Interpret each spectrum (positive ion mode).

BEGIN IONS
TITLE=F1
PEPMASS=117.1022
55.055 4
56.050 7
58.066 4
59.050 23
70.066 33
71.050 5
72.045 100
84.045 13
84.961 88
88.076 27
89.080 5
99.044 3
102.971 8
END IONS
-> Likely formula C5H12N2O ([M+H]+, ion C5H13N2O+). (p = 0.89) The spectrum may be mixed. RT = 303 s Energy setting: 30.
Structure candidates for C5H12N2O [M+H]+, most likely first: Tetramethylurea, CN(C)C(=O)N(C)C 0.38; none of these 0.62
Fragment ions: 56.050: C3H6N+ (loss of C2H7NO); 58.066: C3H8N+ (loss of C2H5NO); 59.050: C3H7O+ (loss of C2H6N2); 70.066: C4H8N+ (loss of CH5NO); 71.050: C4H7O+ (loss of CH6N2); 72.045: C3H6NO+ (loss of C2H7N); 88.076: C4H10NO+ (loss of CH3N)

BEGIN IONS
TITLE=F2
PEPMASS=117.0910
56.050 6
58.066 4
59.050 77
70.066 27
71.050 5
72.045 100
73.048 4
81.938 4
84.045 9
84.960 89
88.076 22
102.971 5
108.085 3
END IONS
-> Possibly a dimer of the ion at 59.050. Fragments with one fitting formula: 88.076 C4H10NO+, 72.045 C3H6NO+, 71.050 C4H7O+, 70.066 C4H8N+, 56.050 C3H6N+. Possible markers: 70.066 (proline immonium). RT = 299 s Energy setting: 30.

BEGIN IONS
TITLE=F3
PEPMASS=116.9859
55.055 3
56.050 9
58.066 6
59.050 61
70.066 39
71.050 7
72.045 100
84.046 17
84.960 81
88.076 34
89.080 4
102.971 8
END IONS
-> Losses from the precursor: CH4O to 84.960. RT = 299 s Energy setting: 30.

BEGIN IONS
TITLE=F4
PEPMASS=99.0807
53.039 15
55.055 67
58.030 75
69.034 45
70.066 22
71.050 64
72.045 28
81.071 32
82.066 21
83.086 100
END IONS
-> Losses from the precursor: H2O to 81.071, C2H4 to 71.050, C2H6O to 53.039. Fragments with one fitting formula: 83.086 C6H11+, 81.071 C6H9+, 71.050 C4H7O+, 70.066 C4H8N+, 69.034 C4H5O+. Possible markers: 70.066 (proline immonium). RT = 304 s Energy setting: 30.

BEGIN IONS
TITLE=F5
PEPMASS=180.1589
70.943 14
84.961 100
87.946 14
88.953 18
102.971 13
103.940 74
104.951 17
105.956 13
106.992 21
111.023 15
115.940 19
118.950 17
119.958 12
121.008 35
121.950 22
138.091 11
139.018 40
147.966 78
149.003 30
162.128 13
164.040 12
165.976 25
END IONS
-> Not annotated. RT = 299 s Energy setting: 30.

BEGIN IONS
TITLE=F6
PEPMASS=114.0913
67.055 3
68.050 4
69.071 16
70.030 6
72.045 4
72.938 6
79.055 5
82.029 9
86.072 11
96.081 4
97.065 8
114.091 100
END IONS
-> Likely formula C6H11NO ([M+H]+, ion C6H12NO+). (p = 0.80). RT = 302 s Energy setting: 30.
Structure candidates, most likely first: Caprolactam, OC1=NCCCCC1 as [M+H]+ 0.11; Aminocaproic acid, NCCCCCC(=O)O as [M+H-H2O]+ 0.06; 2-iminohexanal, CCCCC(=N)C=O as [M+H]+ 0.04; 1-imino-4-methylpentan-2-one, CC(C)CC(=O)C=N as [M+H]+ 0.03; 2-hydroxyhexanenitrile, CCCCC(O)C#N as [M+H]+ 0.03; none of these 0.73
Fragment ions: 67.055: C5H7+ (loss of CH5NO); 68.050: C4H6N+ (loss of C2H6O); 69.071: C5H9+ (loss of CH3NO); 70.030: C3H4NO+ (loss of C3H8); 72.045: C3H6NO+ (loss of C3H6); 79.055: C6H7+ (loss of H2O + NH3); 96.081: C6H10N+ (loss of H2O); 97.065: C6H9O+ (loss of NH3); 114.091: C6H12NO+ precursor

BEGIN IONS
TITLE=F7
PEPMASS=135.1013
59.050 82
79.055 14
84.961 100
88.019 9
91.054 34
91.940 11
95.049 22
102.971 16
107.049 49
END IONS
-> Likely formula C6H14O3 ([M+H]+, ion C6H15O3+). Some main peaks are unassigned, so the spectrum may be mixed. The spectrum may be mixed. RT = 299 s Energy setting: 30.

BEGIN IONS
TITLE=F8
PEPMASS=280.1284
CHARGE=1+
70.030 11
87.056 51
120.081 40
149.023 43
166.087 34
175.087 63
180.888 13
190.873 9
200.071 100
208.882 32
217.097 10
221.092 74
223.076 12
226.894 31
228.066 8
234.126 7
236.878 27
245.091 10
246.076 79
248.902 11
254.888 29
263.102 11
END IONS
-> [M+H]+ of C13H17N3O4; probably asparaginyl-phenylalanine, NC(=O)CC(N)C(=O)NC(Cc1ccccc1)C(=O)O or a near isomer. Likely class: Carboxylic acids and derivatives. (p = 0.76). RT = 304 s Energy setting: 30.
Structure candidates for C13H17N3O4 [M+H]+, most likely first: asparaginyl-phenylalanine, NC(=O)CC(N)C(=O)NC(Cc1ccccc1)C(=O)O 0.76; none of these 0.24
Fragment ions: 70.030: C3H4NO+; 87.056: C3H7N2O+ (loss of C10H11NO3); 120.081: C8H10N+ (loss of C5H8N2O4); 166.087: C9H12NO2+ (loss of C4H6N2O2); 175.087: C10H11N2O+ (loss of C3H7NO3); 200.071: C12H10NO2+ (loss of CH8N2O2); 217.097: C12H13N2O2+ (loss of CH5NO2); 221.092: C11H13N2O3+ (loss of C2H5NO)

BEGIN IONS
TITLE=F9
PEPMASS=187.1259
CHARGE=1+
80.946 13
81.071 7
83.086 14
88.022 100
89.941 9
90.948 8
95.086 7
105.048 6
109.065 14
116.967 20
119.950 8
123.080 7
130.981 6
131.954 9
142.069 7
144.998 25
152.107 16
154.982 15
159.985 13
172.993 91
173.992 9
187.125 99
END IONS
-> Fragments with one fitting formula: 95.086 C7H11+, 83.086 C6H11+, 81.071 C6H9+. RT = 297 s Energy setting: 30.

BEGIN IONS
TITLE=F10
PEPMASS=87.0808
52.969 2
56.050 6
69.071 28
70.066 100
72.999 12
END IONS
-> Losses from the precursor: H2O to 69.071. Fragments with one fitting formula: 69.071 C5H9+, 56.050 C3H6N+. RT = 296 s Energy setting: 30.

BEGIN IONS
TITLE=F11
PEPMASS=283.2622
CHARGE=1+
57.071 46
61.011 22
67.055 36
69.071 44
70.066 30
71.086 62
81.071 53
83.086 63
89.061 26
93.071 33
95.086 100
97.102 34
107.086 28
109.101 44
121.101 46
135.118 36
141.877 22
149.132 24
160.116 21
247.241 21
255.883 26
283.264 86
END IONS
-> Fragments with one fitting formula: 109.101 C8H13+, 97.102 C7H13+, 95.086 C7H11+, 89.061 C4H9O2+, 83.086 C6H11+, 81.071 C6H9+, 71.086 C5H11+, 69.071 C5H9+. Possible markers: 89.061 (polyethylene glycol unit). RT = 301 s Energy setting: 30.

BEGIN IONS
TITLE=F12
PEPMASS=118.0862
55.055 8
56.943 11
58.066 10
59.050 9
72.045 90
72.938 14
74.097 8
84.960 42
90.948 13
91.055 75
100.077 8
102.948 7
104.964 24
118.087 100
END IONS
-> Tentative composition C5H12NO2+. RT = 297 s Energy setting: 30.

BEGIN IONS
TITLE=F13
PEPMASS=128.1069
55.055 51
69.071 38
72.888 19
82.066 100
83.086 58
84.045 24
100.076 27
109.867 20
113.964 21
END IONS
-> Likely formula C7H13NO ([M+H]+, ion C7H14NO+). (p = 0.77). RT = 299 s Energy setting: 30.
Structure candidates for C7H13NO [M+H]+, most likely first: N-Cyclohexylformamide, O=CNC1CCCCC1 0.26; none of these 0.74
Fragment ions: 55.055: C4H7+ (loss of C3H7NO); 69.071: C5H9+ (loss of C2H5NO); 82.066: C5H8N+ (loss of C2H6O); 83.086: C6H11+ (loss of CH3NO); 84.045: C4H6NO+ (loss of C3H8); 100.076: C5H10NO+ (loss of C2H4)

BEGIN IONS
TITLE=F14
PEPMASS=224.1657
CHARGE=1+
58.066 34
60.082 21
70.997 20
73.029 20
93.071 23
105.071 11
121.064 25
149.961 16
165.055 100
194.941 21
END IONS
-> Fragments with one fitting formula: 105.071 C8H9+, 93.071 C7H9+, 73.029 C3H5O2+. RT = 300 s Energy setting: 30.

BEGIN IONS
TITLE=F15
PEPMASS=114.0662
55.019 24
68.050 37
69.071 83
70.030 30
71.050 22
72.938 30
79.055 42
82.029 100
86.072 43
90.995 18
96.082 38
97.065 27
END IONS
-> Tentative composition C4H8N3O+. RT = 296 s Energy setting: 30.

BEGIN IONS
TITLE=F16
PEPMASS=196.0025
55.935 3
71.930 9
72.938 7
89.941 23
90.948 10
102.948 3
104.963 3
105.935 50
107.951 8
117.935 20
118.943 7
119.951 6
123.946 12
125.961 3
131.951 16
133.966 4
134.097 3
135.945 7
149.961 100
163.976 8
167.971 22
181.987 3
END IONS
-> Reads as inorganic or metal-containing ion. (p = 0.80). RT = 305 s Energy setting: 30.

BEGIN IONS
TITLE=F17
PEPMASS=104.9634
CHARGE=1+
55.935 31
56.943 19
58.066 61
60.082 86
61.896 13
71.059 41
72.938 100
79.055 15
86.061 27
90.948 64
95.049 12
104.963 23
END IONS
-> Probably not a sample metabolite as such: iron adduct ion, FeCH5O2+. (p = 0.97). RT = 302 s Energy setting: 30.

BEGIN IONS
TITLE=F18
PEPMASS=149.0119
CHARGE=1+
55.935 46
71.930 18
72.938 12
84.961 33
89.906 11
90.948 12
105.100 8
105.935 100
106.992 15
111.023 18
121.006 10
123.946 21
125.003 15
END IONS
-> Reads as inorganic or metal-containing ion. (p = 0.80). RT = 298 s Energy setting: 30.

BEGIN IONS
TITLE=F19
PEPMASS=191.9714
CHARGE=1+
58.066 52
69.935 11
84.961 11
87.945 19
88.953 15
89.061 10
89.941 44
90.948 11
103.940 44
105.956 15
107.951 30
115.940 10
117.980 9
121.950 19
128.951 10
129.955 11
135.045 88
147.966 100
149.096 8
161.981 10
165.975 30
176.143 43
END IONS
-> Reads as inorganic or metal-containing ion. (p = 0.80). RT = 304 s Energy setting: 30.

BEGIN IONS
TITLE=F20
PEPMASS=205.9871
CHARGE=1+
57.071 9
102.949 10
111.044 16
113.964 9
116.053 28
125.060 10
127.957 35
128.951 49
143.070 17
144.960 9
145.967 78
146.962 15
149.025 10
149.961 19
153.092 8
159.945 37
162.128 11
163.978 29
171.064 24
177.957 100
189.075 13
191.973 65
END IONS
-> Reads as inorganic or metal-containing ion. (p = 0.80). RT = 301 s Energy setting: 30.

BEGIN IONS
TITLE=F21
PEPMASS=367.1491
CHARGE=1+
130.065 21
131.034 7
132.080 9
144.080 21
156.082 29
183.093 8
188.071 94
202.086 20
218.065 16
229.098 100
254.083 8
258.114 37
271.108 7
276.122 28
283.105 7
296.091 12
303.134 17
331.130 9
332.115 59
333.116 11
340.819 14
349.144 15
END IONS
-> [M+H]+ of C17H22N2O7; probably 1-beta-D-Glucopyranosyl-L-tryptophan, NC(Cc1cn(C2OC(CO)C(O)C(O)C2O)c2ccccc12)C(=O)O or a near isomer. (p = 0.84). RT = 305 s Energy setting: 30.
Structure candidates for C17H22N2O7 [M+H]+, most likely first: Tryptophan 2-C-mannoside, NC(Cc1c(C2OC(CO)C(O)C(O)C2O)[nH]c2ccccc12)C(=O)O 0.30; 1-beta-D-Glucopyranosyl-L-tryptophan, NC(Cc1cn(C2OC(CO)C(O)C(O)C2O)c2ccccc12)C(=O)O 0.22; O=C(O)C1Cc2c([nH]c3ccccc23)C(C(O)C(O)C(O)C(O)CO)N1 0.03; none of these 0.45
Fragment ions: 130.065: C9H8N+; 131.034: C5H7O4+; 132.080: C9H10N+; 144.080: C10H10N+; 156.082: C11H10N+; 183.093: C12H11N2+ (loss of C5H12O7); 188.071: C11H10NO2+ (loss of C6H13NO5); 202.086: C12H12NO2+ (loss of C5H11NO5); 229.098: C13H13N2O2+ (loss of C4H10O5); 258.114: C15H16NO3+ (loss of C2H7NO4); 271.108: C15H15N2O3+ (loss of C2H8O4); 296.091: C14H16O7+•; 303.134: C16H19N2O4+ (loss of CH2O2 + H2O); 331.130: C17H19N2O5+ (loss of 2 H2O); 332.115: C17H18NO6+ (loss of H2O + NH3)

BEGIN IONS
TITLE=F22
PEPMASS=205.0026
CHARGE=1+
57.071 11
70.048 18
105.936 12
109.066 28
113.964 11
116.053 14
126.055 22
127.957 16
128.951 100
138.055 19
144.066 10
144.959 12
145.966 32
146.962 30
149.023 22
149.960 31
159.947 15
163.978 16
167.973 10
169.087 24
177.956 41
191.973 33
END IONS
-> Probably not a sample metabolite as such: iron adduct ion, FeC5H11NO4+. (p = 0.96). RT = 305 s Energy setting: 30.

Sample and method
Species: Homo sapiens
Acquired on: Agilent 6545 QTOF
Extract: 80% methanol
Material: breast cancer cells
Strain: MDA-MB-231
Genotype: KDM2B knockdown (shKDM2B)
Run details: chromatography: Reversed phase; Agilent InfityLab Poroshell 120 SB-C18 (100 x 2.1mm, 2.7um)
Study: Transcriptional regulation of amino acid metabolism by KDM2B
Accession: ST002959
